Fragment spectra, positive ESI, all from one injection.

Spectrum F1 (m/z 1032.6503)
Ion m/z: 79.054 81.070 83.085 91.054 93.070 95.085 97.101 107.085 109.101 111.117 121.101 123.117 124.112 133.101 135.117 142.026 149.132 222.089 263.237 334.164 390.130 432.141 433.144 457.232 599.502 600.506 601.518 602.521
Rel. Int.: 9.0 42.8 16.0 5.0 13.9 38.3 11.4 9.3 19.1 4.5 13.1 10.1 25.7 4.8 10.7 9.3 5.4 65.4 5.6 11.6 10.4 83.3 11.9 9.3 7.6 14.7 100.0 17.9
Low-mass fragments fit 149.132 C11H17+, 135.117 C10H15+, 124.112 C8H14N+, 123.117 C9H15+, 121.101 C9H13+, 109.101 C8H13+, 107.085 C8H11+, 97.101 C7H13+, 95.085 C7H11+, 93.070 C7H9+, 83.085 C6H11+, 81.070 C6H9+, 79.054 C6H7+. Retention 12.0 min.

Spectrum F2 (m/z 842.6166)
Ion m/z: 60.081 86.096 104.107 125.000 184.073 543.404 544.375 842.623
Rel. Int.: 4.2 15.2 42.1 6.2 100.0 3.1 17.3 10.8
Low-mass fragments fit 104.107 C5H14NO+, 86.096 C5H12N+. Possible markers: 104.107 (choline). Retention 12.0 min.

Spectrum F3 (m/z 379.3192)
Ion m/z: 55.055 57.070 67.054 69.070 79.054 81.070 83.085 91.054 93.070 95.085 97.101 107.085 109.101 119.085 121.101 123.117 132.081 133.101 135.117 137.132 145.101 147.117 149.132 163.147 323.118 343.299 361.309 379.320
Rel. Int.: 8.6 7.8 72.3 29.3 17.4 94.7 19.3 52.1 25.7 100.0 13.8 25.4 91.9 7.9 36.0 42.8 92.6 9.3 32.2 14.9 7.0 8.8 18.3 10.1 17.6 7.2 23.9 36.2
Tentatively the lipid FA 24:3;O (C24H42O3, [M+H]+). Estimated probability 0.51. Retention 12.2 min.
Peak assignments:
m/z 379.320 C24H43O3+ precursor
m/z 361.309 C24H41O2+
m/z 343.299 C24H39O+
m/z 163.147 C12H19+
m/z 149.132 C11H17+
m/z 147.117 C11H15+
m/z 145.101 C11H13+
m/z 137.132 C10H17+
m/z 135.117 C10H15+
m/z 133.101 C10H13+
m/z 123.117 C9H15+
m/z 121.101 C9H13+
m/z 119.085 C9H11+
m/z 109.101 C8H13+
m/z 107.085 C8H11+
m/z 97.101 C7H13+
m/z 95.085 C7H11+
m/z 93.070 C7H9+
m/z 91.054 C7H7+
m/z 83.085 C6H11+
m/z 81.070 C6H9+
m/z 79.054 C6H7+
m/z 69.070 C5H9+
m/z 67.054 C5H7+
m/z 57.070 C4H9+
m/z 55.055 C4H7+

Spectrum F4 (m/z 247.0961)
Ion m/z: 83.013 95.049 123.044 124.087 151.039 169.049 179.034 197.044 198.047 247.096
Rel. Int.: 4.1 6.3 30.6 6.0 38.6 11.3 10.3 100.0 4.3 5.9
Ion formula C14H15O4+; adduct and structure open. Much of the strong signal is not assigned to this ion. Retention 10.5 min.

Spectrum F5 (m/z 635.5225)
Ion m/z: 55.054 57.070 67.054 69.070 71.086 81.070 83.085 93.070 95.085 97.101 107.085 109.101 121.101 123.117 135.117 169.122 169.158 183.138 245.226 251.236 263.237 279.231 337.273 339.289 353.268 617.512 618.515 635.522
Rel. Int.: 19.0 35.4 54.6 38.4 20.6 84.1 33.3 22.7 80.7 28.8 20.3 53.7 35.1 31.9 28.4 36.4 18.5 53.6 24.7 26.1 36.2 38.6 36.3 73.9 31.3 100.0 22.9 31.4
Ion formula probably C39H71O6+. Retention 10.5 min.
Peak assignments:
m/z 635.522 C39H71O6+ precursor
m/z 617.512 C39H69O5+
m/z 353.268 C21H37O4+
m/z 339.289 C21H39O3+
m/z 337.273 C21H37O3+
m/z 279.231 C18H31O2+
m/z 263.237 C18H31O+
m/z 251.236 C17H31O+
m/z 245.226 C18H29+
m/z 183.138 C11H19O2+
m/z 169.158 C11H21O+
m/z 169.122 C10H17O2+
m/z 135.117 C10H15+
m/z 123.117 C9H15+
m/z 121.101 C9H13+
m/z 109.101 C8H13+
m/z 107.085 C8H11+
m/z 97.101 C7H13+
m/z 95.085 C7H11+
m/z 93.070 C7H9+
m/z 83.085 C6H11+
m/z 81.070 C6H9+
m/z 71.086 C5H11+
m/z 69.070 C5H9+
m/z 67.054 C5H7+
m/z 57.070 C4H9+
m/z 55.054 C4H7+

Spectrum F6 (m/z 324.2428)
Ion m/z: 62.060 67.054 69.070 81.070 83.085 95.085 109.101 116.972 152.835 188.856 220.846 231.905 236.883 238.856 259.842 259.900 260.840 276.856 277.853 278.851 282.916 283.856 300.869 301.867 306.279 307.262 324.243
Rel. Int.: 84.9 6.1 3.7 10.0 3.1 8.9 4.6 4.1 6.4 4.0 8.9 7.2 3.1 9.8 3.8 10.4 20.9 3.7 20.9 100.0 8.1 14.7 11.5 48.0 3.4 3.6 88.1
Ion formula probably C21H30N3+. Much of the strong signal is not assigned to this ion. Retention 12.1 min.

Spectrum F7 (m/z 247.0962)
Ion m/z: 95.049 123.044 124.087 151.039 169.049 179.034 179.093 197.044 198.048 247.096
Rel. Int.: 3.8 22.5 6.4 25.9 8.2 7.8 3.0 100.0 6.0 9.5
Ion formula C14H15O4+; adduct and structure open. Much of the strong signal is not assigned to this ion. Retention 11.5 min.

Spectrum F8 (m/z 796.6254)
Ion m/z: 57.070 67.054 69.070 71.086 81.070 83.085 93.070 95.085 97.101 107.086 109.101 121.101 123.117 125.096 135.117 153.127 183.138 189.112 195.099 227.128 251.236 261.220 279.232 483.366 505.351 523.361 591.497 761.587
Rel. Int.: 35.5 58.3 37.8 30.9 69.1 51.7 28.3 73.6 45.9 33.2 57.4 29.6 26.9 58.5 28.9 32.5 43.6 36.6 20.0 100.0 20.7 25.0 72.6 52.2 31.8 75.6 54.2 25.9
Neutral losses: H2O + NH3 to 761.587. Low-mass fragments fit 153.127 C10H17O+, 135.117 C10H15+, 125.096 C8H13O+, 123.117 C9H15+, 121.101 C9H13+, 109.101 C8H13+, 107.086 C8H11+, 97.101 C7H13+, 95.085 C7H11+, 93.070 C7H9+, 83.085 C6H11+, 81.070 C6H9+, 71.086 C5H11+, 69.070 C5H9+, 67.054 C5H7+, 57.070 C4H9+. Retention 10.8 min.

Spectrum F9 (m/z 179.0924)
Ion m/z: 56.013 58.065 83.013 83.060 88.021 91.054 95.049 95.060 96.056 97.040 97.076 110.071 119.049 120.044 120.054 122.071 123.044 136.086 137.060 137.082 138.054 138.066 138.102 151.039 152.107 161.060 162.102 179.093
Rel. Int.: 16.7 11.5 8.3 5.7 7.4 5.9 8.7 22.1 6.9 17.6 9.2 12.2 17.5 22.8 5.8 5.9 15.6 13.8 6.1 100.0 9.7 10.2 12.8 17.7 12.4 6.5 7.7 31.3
Likely formula C8H10N4O ([M+H]+, ion C8H11N4O+). Estimated probability 0.86. Retention 10.8 min.
Peak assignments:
m/z 179.093 C8H11N4O+ precursor
m/z 138.066 C6H8N3O+
m/z 137.082 C6H9N4+
m/z 136.086 C7H10N3+
m/z 122.071 C6H8N3+
m/z 120.044 C7H6NO+
m/z 110.071 C5H8N3+
m/z 97.076 C5H9N2+
m/z 97.040 C4H5N2O+
m/z 96.056 C4H6N3+
m/z 95.060 C5H7N2+
m/z 95.049 C6H7O+
m/z 83.060 C4H7N2+
m/z 58.065 C3H8N+
m/z 56.013 C2H2NO+

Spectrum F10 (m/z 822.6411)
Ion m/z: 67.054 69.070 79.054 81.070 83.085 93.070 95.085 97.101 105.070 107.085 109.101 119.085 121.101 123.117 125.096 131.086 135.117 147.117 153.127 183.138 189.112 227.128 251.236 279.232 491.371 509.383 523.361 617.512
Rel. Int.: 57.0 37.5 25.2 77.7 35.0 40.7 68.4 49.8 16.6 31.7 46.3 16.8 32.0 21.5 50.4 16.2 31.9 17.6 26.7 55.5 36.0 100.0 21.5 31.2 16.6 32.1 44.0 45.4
Low-mass fragments fit 153.127 C10H17O+, 147.117 C11H15+, 135.117 C10H15+, 131.086 C10H11+, 125.096 C8H13O+, 123.117 C9H15+, 121.101 C9H13+, 119.085 C9H11+, 109.101 C8H13+, 107.085 C8H11+, 105.070 C8H9+, 97.101 C7H13+, 95.085 C7H11+, 93.070 C7H9+, 83.085 C6H11+, 81.070 C6H9+, 79.054 C6H7+, 69.070 C5H9+, 67.054 C5H7+. Retention 10.8 min.

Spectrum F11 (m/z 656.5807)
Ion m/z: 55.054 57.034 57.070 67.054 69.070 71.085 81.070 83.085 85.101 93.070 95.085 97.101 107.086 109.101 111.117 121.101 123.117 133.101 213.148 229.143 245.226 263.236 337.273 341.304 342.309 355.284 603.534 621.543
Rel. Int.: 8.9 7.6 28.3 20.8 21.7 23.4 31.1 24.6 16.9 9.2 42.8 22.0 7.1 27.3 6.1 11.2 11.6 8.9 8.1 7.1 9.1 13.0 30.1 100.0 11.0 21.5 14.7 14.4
Ion formula probably C39H78NO6+. Retention 11.7 min.
Peak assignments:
m/z 621.543 C39H73O5+
m/z 603.534 C39H71O4+
m/z 355.284 C21H39O4+
m/z 341.304 C21H41O3+
m/z 337.273 C21H37O3+
m/z 263.236 C18H31O+
m/z 245.226 C18H29+
m/z 229.143 C12H21O4+
m/z 213.148 C12H21O3+
m/z 133.101 C10H13+
m/z 123.117 C9H15+
m/z 121.101 C9H13+
m/z 111.117 C8H15+
m/z 109.101 C8H13+
m/z 107.086 C8H11+
m/z 97.101 C7H13+
m/z 95.085 C7H11+
m/z 93.070 C7H9+
m/z 85.101 C6H13+
m/z 83.085 C6H11+
m/z 81.070 C6H9+
m/z 71.085 C5H11+
m/z 69.070 C5H9+
m/z 67.054 C5H7+
m/z 57.070 C4H9+
m/z 57.034 C3H5O+
m/z 55.054 C4H7+

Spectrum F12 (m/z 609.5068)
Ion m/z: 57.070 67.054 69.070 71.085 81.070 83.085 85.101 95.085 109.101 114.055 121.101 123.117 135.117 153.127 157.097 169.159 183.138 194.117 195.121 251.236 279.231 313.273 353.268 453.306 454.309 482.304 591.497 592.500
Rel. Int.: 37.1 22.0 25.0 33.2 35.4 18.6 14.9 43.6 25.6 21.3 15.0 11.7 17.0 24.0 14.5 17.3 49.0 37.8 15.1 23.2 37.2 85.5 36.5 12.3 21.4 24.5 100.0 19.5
Likely formula C37H68O6 ([M+H]+, ion C37H69O6+). Class: Glycerolipids. Estimated probability 0.93. Retention 10.5 min.
Peak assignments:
m/z 591.497 C37H67O5+
m/z 353.268 C21H37O4+
m/z 313.273 C19H37O3+
m/z 279.231 C18H31O2+
m/z 251.236 C17H31O+
m/z 183.138 C11H19O2+
m/z 169.159 C11H21O+
m/z 153.127 C10H17O+
m/z 135.117 C10H15+
m/z 123.117 C9H15+
m/z 121.101 C9H13+
m/z 109.101 C8H13+
m/z 95.085 C7H11+
m/z 85.101 C6H13+
m/z 83.085 C6H11+
m/z 81.070 C6H9+
m/z 71.085 C5H11+
m/z 69.070 C5H9+
m/z 67.054 C5H7+
m/z 57.070 C4H9+

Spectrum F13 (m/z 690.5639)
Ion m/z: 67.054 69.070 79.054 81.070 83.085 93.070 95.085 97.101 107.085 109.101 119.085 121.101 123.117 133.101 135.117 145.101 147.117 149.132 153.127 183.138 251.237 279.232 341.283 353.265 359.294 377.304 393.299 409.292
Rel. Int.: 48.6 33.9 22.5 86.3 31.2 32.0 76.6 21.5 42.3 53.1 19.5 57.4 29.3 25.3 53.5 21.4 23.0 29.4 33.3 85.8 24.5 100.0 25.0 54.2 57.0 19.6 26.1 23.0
Low-mass fragments fit 153.127 C10H17O+, 149.132 C11H17+, 147.117 C11H15+, 145.101 C11H13+, 135.117 C10H15+, 133.101 C10H13+, 123.117 C9H15+, 121.101 C9H13+, 119.085 C9H11+, 109.101 C8H13+, 107.085 C8H11+, 97.101 C7H13+, 95.085 C7H11+, 93.070 C7H9+, 83.085 C6H11+, 81.070 C6H9+, 79.054 C6H7+, 69.070 C5H9+, 67.054 C5H7+. Tentative formulas, best first: C42H76NO6+ (score 0.41, explains 95%). Retention 10.8 min.

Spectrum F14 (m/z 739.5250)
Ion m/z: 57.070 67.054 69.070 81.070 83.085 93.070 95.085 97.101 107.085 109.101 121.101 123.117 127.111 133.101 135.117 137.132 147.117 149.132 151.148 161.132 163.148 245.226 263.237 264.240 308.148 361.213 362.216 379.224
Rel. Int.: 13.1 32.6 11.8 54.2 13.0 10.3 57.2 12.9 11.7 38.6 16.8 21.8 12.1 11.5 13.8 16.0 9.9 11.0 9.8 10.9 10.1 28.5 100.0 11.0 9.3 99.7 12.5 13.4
Ion formula probably C42H76O8P+. Estimated probability 0.75. Retention 10.4 min.
Peak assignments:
m/z 379.224 C18H36O6P+
m/z 361.213 C18H34O5P+
m/z 263.237 C18H31O+
m/z 245.226 C18H29+
m/z 163.148 C12H19+
m/z 161.132 C12H17+
m/z 151.148 C11H19+
m/z 149.132 C11H17+
m/z 147.117 C11H15+
m/z 137.132 C10H17+
m/z 135.117 C10H15+
m/z 133.101 C10H13+
m/z 127.111 C8H15O+
m/z 123.117 C9H15+
m/z 121.101 C9H13+
m/z 109.101 C8H13+
m/z 107.085 C8H11+
m/z 97.101 C7H13+
m/z 95.085 C7H11+
m/z 93.070 C7H9+
m/z 83.085 C6H11+
m/z 81.070 C6H9+
m/z 69.070 C5H9+
m/z 67.054 C5H7+
m/z 57.070 C4H9+

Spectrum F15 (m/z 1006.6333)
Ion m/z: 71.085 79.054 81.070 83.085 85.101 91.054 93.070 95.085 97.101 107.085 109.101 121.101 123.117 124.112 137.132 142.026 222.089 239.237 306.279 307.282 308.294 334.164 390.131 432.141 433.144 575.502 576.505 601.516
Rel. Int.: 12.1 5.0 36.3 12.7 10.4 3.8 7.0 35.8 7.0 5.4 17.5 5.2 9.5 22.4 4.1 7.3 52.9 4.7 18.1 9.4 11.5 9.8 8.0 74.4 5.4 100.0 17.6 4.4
Low-mass fragments fit 124.112 C8H14N+, 123.117 C9H15+, 121.101 C9H13+, 109.101 C8H13+, 107.085 C8H11+, 97.101 C7H13+, 95.085 C7H11+, 93.070 C7H9+, 85.101 C6H13+, 83.085 C6H11+, 81.070 C6H9+, 71.085 C5H11+. Retention 12.0 min.

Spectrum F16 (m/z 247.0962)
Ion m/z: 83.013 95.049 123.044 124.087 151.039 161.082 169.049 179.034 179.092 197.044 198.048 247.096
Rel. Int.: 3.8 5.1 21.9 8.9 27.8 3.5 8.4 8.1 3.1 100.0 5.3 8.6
Ion formula C14H15O4+; adduct and structure open. Much of the strong signal is not assigned to this ion. Retention 10.9 min.

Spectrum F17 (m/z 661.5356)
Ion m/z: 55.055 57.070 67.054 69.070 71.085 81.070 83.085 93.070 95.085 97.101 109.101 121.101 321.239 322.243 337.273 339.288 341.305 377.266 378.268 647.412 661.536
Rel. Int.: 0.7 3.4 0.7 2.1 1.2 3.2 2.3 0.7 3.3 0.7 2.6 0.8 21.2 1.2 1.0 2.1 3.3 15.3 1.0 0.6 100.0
Ion formula probably C39H74NaO6+. Estimated probability 0.69. Retention 11.7 min.
Peak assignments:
m/z 661.536 C39H74NaO6+ precursor
m/z 377.266 C21H38NaO4+
m/z 341.305 C21H41O3+
m/z 339.288 C19H40NaO3+
m/z 337.273 C21H37O3+
m/z 321.239 C18H34NaO3+
m/z 109.101 C8H13+
m/z 95.085 C7H11+
m/z 83.085 C6H11+
m/z 81.070 C6H9+
m/z 71.085 C5H11+
m/z 69.070 C5H9+
m/z 57.070 C4H9+

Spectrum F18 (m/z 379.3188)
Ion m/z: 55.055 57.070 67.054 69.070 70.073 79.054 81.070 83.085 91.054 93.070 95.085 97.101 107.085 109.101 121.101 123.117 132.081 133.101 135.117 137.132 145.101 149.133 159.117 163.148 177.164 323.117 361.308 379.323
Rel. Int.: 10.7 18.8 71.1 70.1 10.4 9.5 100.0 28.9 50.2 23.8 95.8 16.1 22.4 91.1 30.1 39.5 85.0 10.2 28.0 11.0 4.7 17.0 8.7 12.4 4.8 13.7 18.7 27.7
Tentatively the lipid FA 24:3;O (C24H42O3, [M+H]+). Estimated probability 0.51. Retention 11.1 min.
Peak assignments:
m/z 379.323 C24H43O3+ precursor
m/z 177.164 C13H21+
m/z 163.148 C12H19+
m/z 159.117 C12H15+
m/z 149.133 C11H17+
m/z 145.101 C11H13+
m/z 137.132 C10H17+
m/z 135.117 C10H15+
m/z 133.101 C10H13+
m/z 123.117 C9H15+
m/z 121.101 C9H13+
m/z 109.101 C8H13+
m/z 107.085 C8H11+
m/z 97.101 C7H13+
m/z 95.085 C7H11+
m/z 93.070 C7H9+
m/z 91.054 C7H7+
m/z 83.085 C6H11+
m/z 81.070 C6H9+
m/z 79.054 C6H7+
m/z 69.070 C5H9+
m/z 67.054 C5H7+
m/z 57.070 C4H9+
m/z 55.055 C4H7+

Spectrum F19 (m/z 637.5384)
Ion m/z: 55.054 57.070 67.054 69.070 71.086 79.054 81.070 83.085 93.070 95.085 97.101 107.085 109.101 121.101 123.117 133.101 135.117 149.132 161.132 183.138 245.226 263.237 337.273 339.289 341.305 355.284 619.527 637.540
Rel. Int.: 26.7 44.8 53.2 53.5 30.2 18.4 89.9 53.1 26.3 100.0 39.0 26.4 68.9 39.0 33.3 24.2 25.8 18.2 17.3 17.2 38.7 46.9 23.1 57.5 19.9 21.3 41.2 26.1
Ion formula probably C39H73O6+. Retention 11.0 min.
Peak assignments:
m/z 637.540 C39H73O6+ precursor
m/z 619.527 C39H71O5+
m/z 355.284 C21H39O4+
m/z 341.305 C21H41O3+
m/z 339.289 C21H39O3+
m/z 337.273 C21H37O3+
m/z 263.237 C18H31O+
m/z 245.226 C18H29+
m/z 183.138 C11H19O2+
m/z 161.132 C12H17+
m/z 149.132 C11H17+
m/z 135.117 C10H15+
m/z 133.101 C10H13+
m/z 123.117 C9H15+
m/z 121.101 C9H13+
m/z 109.101 C8H13+
m/z 107.085 C8H11+
m/z 97.101 C7H13+
m/z 95.085 C7H11+
m/z 93.070 C7H9+
m/z 83.085 C6H11+
m/z 81.070 C6H9+
m/z 79.054 C6H7+
m/z 71.086 C5H11+
m/z 69.070 C5H9+
m/z 67.054 C5H7+
m/z 57.070 C4H9+
m/z 55.054 C4H7+

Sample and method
Species named by the depositors: Alternaria
Acquired on: Q Exactive
Material: fungal culture extract
Extract: ethyl acetate
Time: 3 weeks
Method: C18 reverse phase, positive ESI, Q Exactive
Title: Chemical and Genetic Fungal Diversity
Tags: LCMS, ALTERNARIA
